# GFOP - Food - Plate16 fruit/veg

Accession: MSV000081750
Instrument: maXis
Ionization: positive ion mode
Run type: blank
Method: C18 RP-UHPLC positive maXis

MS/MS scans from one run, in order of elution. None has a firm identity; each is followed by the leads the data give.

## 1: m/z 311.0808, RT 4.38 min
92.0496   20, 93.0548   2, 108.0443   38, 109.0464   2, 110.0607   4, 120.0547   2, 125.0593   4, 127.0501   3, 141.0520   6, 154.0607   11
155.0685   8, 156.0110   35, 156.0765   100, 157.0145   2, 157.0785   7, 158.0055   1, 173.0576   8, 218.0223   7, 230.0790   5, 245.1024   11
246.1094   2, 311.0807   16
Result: [M+H]+ of C12H14N4O4S, probably Sulfadimethoxine, COc1cc(NS(=O)(=O)c2ccc(N)cc2)nc(OC)n1. Class: Benzene and substituted derivatives. Confidence 0.79.
Fragment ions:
- 311.0807: C12H15N4O4S+ precursor
- 245.1024: C12H13N4O2+ (loss of H2O2S)
- 218.0223: C6H8N3O4S+ from *S(=O)(=O)Nc1cc(OC)nc(OC)n1
- 156.0765: C6H10N3O2+ from *Nc1cc(OC)nc(OC)n1
- 156.0110: C6H6NO2S+ from *S(=O)(=O)c1ccc(N)cc1
- 154.0607: C6H8N3O2+ from *Nc1cc(OC)nc(OC)n1
- 108.0443: C6H6NO+
- 92.0496: C6H6N+ from *c1ccc(N)cc1
Structure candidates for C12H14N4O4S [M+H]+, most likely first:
- Sulfadimethoxine, COc1cc(NS(=O)(=O)c2ccc(N)cc2)nc(OC)n1, p=0.79
- sulphamoprine, COc1cc(OC)nc(NS(=O)(=O)c2ccc(N)cc2)n1, p=0.09
- Sulfadoxine, COc1ncnc(NS(=O)(=O)c2ccc(N)cc2)c1OC, p=0.05
- other, p=0.07

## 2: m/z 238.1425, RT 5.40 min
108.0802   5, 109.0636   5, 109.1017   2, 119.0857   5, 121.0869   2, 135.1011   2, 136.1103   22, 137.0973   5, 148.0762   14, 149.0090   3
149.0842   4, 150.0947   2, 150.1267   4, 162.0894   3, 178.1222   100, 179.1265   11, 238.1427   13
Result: C13H20NO3+; most likely C13H19NO3 as [M+H]+. No structure assigned. Confidence 0.85.
Fragment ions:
- 238.1427: C13H20NO3+ precursor
- 178.1222: C11H16NO+ (loss of C2H4O2)
- 148.0762: C9H10NO+ (loss of C4H10O2)
- 119.0857: C9H11+ (loss of C4H9NO3)
- 108.0802: C7H10N+ (loss of C6H10O3)

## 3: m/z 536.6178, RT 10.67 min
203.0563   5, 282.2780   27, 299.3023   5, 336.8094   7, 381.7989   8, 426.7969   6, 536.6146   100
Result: Reads as inorganic or metal-containing ion. Confidence 0.80.
